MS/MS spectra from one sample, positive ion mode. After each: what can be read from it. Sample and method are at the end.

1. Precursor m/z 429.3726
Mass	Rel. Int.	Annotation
137.0960	138	C9H13O+
149.0967	75	C10H13O+
163.1136	320
165.0909	582	C10H13O2+
166.0935	81
173.0979	72
177.0919	118	C11H13O2+
191.1086	85
205.1190	188
261.1783	79
275.1967	67
401.3431	85	C27H45O2+ loss of C2H4
411.3688	63
429.3721	999	C29H49O2+ precursor
-> Ion formula C29H49O2+; adduct and structure open. A better scan would help confirm this. Eluted at 11.2 min.
Ranked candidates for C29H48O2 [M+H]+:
- 0.30 Cc1c(C)c2c(c(C)c1O)CCC(C)(C=CCC(C)CCCC(C)CCCC(C)C)O2
- 0.03 C=C(C)C(CCC(C)CCCC(C)C)CCC1(C)CCc2c(C)c(O)c(C)c(C)c2O1
- 0.67 other

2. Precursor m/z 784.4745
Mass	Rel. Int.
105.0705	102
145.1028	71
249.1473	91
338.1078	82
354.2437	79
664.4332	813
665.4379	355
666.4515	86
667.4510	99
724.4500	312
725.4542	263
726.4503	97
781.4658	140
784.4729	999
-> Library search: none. No formula scored well. Neutral losses: C2H4O2 to 724.4500. By mass alone: 105.0705 C8H9+. Eluted at 9.8 min.

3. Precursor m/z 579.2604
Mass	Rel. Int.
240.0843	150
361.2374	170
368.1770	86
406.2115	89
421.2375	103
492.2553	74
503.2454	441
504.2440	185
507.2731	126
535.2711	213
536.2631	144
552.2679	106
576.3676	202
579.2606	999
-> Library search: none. No formula scored well. Neutral losses: CO2 to 535.2711. Eluted at 10.1 min.

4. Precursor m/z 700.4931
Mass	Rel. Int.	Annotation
109.1023	42
197.0373	68
360.3242	999	C24H42NO+
361.3271	302
367.2048	43
383.1818	41
412.2467	144	C18H39NO7P+
413.2491	56
421.2169	64
462.2329	125
697.4237	64
698.4514	42
698.5150	56
700.4957	168	C38H71NO8P+ precursor
-> Best ion formula, uncertain: C38H71NO8P+. A better scan would help confirm this. Eluted at 10.3 min.

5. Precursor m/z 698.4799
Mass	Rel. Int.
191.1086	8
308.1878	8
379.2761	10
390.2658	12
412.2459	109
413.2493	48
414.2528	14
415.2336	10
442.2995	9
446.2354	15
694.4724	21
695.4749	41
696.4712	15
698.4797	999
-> Best ion formula, uncertain: C38H69NO8P+. A better scan would help confirm this. Eluted at 11.9 min.

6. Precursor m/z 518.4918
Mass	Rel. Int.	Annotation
149.1337	180
204.0820	163
262.2522	999	C18H32N+
263.2544	228
500.4596	205	C34H60O2+•
515.4059	213
518.4944	295	C34H64NO2+ precursor
-> A weak lead: Cer 34:2;O2, C34H65NO3, [M+H-H2O]+. Eluted at 12.1 min.

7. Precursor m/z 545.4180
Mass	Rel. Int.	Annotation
293.2085	119	C16H30NaO3+
294.2077	21
543.4090	23
545.4181	999	C32H58NaO5+ precursor
-> Best ion formula, uncertain: C32H58NaO5+. Eluted at 10.5 min.

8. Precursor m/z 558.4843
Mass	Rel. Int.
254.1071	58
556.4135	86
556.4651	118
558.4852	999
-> Best ion formula, uncertain: C34H65NNaO3+. A better scan would help confirm this. Eluted at 12.0 min.

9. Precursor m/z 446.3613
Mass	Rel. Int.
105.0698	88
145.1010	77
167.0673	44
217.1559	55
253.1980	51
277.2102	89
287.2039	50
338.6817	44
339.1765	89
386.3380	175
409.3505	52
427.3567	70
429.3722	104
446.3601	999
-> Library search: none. No formula scored well. Neutral losses: C2H4O2 to 386.3380. By mass alone: 145.1010 C11H13+, 105.0698 C8H9+. Eluted at 9.8 min.

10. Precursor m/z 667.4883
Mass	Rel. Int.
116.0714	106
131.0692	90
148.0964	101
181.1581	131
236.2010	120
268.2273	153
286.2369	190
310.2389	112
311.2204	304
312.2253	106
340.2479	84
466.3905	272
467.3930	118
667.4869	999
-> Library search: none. No formula scored well. By mass alone: 148.0964 C6H14NO3+, 116.0714 C5H10NO2+. Eluted at 10.4 min.

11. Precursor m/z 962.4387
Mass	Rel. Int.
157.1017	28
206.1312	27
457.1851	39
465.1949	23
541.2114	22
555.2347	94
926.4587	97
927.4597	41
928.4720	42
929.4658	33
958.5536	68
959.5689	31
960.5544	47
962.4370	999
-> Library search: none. No formula scored well. Neutral losses: HCl to 926.4587. By mass alone: 157.1017 C12H13+. Eluted at 10.2 min.

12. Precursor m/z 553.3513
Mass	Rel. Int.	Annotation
105.0692	16
133.0634	32	C7H10NaO+
134.0677	8
158.0809	11
251.1606	34	C13H24NaO3+
383.2200	630
384.1821	7
384.2226	154
385.2284	20
411.2527	15
551.3852	13
551.5687	8
551.6350	11
553.3506	999	C32H50NaO6+ precursor
-> C32H50NaO6+; most likely C32H50O6 as [M+Na]+. No structure assigned. Another ion of the same compound would help confirm this. Eluted at 10.1 min.

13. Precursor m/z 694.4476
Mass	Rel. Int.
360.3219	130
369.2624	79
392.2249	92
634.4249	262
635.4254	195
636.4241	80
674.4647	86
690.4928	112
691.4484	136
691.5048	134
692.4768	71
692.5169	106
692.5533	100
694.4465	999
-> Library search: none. No formula scored well. Neutral losses: C2H4O2 to 634.4249. Eluted at 10.6 min.

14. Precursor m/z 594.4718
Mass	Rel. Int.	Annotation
105.0709	236	C8H9+
109.0997	203
119.0864	293	C9H11+
121.0652	327	C8H9O+
123.1142	257
135.0799	234	C9H11O+
135.1144	200
145.1001	209	C11H13+
147.0825	270
177.1286	193
233.1893	832	C16H25O+
251.2006	999	C16H27O2+
252.2036	215
277.2144	264	C18H29O2+
-> Best ion formula, uncertain: C35H64NO6+. Eluted at 10.8 min.

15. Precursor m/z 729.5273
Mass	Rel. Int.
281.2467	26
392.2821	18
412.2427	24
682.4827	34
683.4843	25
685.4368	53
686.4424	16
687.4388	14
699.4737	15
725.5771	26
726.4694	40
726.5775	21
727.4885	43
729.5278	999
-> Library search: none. No formula scored well. Neutral losses: C2H6O to 683.4843. Eluted at 11.6 min.

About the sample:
Species: Cyanobacteria
Instrument: maXis
Study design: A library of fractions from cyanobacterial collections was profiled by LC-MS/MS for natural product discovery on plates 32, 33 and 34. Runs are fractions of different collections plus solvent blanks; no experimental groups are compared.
Data set: Cyanobacteria Plate 32 33 34
Accession: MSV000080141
